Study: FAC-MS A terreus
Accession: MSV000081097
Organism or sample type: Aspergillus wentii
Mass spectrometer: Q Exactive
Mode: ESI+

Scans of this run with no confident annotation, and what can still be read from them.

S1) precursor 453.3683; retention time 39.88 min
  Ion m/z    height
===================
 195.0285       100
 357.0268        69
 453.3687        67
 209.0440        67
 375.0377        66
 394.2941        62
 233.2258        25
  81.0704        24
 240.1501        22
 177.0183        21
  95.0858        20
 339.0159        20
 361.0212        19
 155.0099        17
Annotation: Fragments with one fitting formula: 95.0858 C7H11+.

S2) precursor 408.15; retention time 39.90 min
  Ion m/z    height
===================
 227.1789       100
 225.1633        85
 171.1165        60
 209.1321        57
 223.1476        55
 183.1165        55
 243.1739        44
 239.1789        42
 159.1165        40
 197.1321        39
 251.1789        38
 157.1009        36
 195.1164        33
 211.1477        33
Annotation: Fragments with one fitting formula: 171.1165 C13H15+, 159.1165 C12H15+, 157.1009 C12H13+.

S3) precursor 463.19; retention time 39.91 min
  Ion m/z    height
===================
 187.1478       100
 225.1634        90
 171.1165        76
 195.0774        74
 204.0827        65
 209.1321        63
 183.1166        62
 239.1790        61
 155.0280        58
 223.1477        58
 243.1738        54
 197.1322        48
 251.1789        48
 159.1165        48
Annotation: Fragments with one fitting formula: 171.1165 C13H15+, 159.1165 C12H15+.
